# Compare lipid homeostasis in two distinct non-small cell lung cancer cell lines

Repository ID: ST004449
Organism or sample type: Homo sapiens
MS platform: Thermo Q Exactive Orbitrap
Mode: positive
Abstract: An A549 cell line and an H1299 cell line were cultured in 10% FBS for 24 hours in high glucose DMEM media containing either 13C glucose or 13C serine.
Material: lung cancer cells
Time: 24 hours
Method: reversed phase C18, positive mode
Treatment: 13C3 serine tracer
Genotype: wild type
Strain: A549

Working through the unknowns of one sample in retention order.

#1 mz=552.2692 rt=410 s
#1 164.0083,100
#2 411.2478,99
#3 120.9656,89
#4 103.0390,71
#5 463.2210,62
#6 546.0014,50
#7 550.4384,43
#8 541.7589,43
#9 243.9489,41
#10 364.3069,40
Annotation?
Ion formula C26H44NNaO8P+; adduct and structure open. This ion alone may not settle the call.

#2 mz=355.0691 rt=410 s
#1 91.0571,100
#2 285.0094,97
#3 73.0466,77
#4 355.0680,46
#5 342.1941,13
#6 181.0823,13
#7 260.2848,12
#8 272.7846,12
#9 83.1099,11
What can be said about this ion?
Reads as siloxane background ion.

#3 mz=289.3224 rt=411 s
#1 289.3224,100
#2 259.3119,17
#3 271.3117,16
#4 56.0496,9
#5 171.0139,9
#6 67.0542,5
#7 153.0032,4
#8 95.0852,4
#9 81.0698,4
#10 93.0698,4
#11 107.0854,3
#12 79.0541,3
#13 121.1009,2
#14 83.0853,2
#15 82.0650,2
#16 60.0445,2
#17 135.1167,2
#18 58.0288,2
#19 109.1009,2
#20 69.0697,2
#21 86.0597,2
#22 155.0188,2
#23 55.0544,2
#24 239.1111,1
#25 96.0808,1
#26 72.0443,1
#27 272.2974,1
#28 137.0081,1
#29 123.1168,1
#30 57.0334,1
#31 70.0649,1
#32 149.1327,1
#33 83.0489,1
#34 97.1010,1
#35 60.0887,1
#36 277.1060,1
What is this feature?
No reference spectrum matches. Formula: undetermined. Mass differences fit H2O to 271.3117, CH2O to 259.3119. Low-mass fragments fit 86.0597 C4H8NO+, 83.0853 C6H11+, 83.0489 C5H7O+, 82.0650 C5H8N+, 81.0698 C6H9+, 79.0541 C6H7+, 72.0443 C3H6NO+, 70.0649 C4H8N+, 69.0697 C5H9+, 67.0542 C5H7+, 60.0445 C2H6NO+, 58.0288 C2H4NO+, 57.0334 C3H5O+, 56.0496 C3H6N+, 55.0544 C4H7+.

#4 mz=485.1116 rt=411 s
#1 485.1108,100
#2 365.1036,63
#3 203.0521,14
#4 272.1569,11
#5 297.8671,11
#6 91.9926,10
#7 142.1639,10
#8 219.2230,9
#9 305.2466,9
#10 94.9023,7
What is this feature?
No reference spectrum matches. Formula: undetermined.

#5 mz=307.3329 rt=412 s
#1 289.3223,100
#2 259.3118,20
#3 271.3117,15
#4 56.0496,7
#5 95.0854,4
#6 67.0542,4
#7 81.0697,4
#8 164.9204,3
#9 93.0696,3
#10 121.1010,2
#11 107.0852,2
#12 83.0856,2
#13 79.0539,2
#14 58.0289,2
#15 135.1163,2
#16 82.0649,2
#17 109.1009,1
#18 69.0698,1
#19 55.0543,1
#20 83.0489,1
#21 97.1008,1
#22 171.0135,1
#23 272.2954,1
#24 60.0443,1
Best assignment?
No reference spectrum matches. Formula: undetermined. Mass differences fit H2O to 289.3223, 2 H2O to 271.3117. Low-mass fragments fit 56.0496 C3H6N+.

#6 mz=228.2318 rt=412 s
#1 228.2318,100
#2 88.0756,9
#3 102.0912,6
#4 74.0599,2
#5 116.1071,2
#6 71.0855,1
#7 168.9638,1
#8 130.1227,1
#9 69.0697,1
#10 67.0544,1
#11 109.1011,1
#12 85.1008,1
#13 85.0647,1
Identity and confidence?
Likely Tetradecanamide, CCCCCCCCCCCCCC(N)=O or a close isomer (C14H29NO, [M+H]+). Likely class: Fatty Acyls.
Peak formulas, by exact mass: 67.0544 = C5H7+; 69.0697 = C5H9+; 71.0855 = C5H11+; 74.0599 = C3H8NO+; 85.0647 = C5H9O+; 85.1008 = C6H13+; 88.0756 = C4H10NO+; 102.0912 = C5H12NO+; 109.1011 = C8H13+; 116.1071 = C6H14NO+; 130.1227 = C7H16NO+ (loss of C7H14); 228.2318 = precursor
Chance of each structure for C14H29NO [M+H]+: Tetradecanamide, CCCCCCCCCCCCCC(N)=O, p=0.89; something else, p=0.11

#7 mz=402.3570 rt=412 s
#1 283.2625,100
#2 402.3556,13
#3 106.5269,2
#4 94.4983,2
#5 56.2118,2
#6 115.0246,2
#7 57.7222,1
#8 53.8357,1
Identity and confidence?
Best ion formula, uncertain: C23H48NO4+. This scan alone may not settle the call.
Peak formulas, by exact mass: 283.2625 = C18H35O2+; 402.3556 = precursor
Chance of each structure: 2-hexadecanoyloxyethyl-bis(2-hydroxyethyl)-methylazanium, CCCCCCCCCCCCCCCC(=O)OCC[N+](C)(CCO)CCO as [M]+, p=0.12; 12-(oxan-2-yloxy)octadecanoic acid, CCCCCCC(CCCCCCCCCCC(=O)O)OC1CCCCO1 as [M+NH4]+, p=0.03; something else, p=0.85

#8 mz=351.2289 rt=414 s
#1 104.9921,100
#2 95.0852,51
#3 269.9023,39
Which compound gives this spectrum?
Ion formula C19H36KO3+; adduct and structure open. This ion alone may not settle the call. Some main peaks are unassigned, so the spectrum may be mixed.

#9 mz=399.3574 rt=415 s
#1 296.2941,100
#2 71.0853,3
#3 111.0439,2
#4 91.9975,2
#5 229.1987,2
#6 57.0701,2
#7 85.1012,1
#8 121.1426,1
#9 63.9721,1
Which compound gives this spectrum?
Likely pendecamaine, CCCCCCCCCCCCCCCC(=O)NCCC[N+](C)(C)CC(=O)[O-] or a close isomer (C23H46N2O3, [M+H]+). Likely class: Carboxylic acids and derivatives.
Peak formulas, by exact mass: 296.2941 = C19H38NO+
Chance of each structure for C23H46N2O3 [M+H]+: pendecamaine, CCCCCCCCCCCCCCCC(=O)NCCC[N+](C)(C)CC(=O)[O-], p=0.81; something else, p=0.19

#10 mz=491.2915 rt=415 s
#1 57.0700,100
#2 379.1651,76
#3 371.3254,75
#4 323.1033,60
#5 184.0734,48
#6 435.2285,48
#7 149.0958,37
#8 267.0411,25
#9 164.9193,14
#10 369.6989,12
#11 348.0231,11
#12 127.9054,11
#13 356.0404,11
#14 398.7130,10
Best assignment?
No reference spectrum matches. Formula: undetermined. Mass differences fit C4H8 to 435.2285. Low-mass fragments fit 149.0958 C10H13O+, 57.0700 C4H9+.

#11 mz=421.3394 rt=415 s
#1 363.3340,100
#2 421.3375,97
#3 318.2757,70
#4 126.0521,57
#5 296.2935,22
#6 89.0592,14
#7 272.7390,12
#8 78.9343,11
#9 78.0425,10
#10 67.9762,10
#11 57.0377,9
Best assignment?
Likely pendecamaine, CCCCCCCCCCCCCCCC(=O)NCCC[N+](C)(C)CC(=O)[O-] or a close isomer (C23H46N2O3, [M+Na]+).
Peak formulas, by exact mass: 126.0521 = C4H9NNaO2+; 296.2935 = C19H38NO+; 318.2757 = C19H37NNaO+; 363.3340 = C21H44N2NaO+ (loss of C2H2O2); 421.3375 = precursor
Chance of each structure for C23H46N2O3 [M+Na]+: pendecamaine, CCCCCCCCCCCCCCCC(=O)NCCC[N+](C)(C)CC(=O)[O-], p=0.76; something else, p=0.24

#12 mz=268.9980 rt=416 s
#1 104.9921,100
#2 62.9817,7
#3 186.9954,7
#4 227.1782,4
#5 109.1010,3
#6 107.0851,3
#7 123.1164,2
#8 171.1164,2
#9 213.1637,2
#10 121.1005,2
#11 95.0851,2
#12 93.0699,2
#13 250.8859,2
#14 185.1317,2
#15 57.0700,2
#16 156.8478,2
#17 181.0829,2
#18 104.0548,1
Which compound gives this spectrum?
Reads as salt cluster ion (C6H9O6Na4+).

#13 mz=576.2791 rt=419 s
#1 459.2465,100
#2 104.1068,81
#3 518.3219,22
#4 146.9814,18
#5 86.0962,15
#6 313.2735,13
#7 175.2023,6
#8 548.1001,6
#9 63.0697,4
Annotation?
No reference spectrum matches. Formula: undetermined. Low-mass fragments fit 104.1068 C5H14NO+, 86.0962 C5H12N+. Commonly read as 104.1068 (choline), though other structures fit.

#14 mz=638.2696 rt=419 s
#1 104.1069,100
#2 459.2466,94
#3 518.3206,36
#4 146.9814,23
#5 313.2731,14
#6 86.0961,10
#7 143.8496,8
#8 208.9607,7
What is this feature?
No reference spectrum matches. Formula: undetermined. Low-mass fragments fit 104.1069 C5H14NO+, 86.0961 C5H12N+. Commonly read as 104.1069 (choline), though other structures fit.

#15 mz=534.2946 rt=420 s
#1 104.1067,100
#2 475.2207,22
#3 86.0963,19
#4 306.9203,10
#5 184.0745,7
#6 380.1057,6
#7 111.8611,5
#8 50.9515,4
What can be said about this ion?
Likely the lipid LPC 16:0 (C24H50NO7P, [M+K]+).
Peak formulas, by exact mass: 86.0963 = C5H12N+; 104.1067 = C5H14NO+; 184.0745 = C12H10NO+; 475.2207 = C21H41KO7P+ (loss of C3H9N)
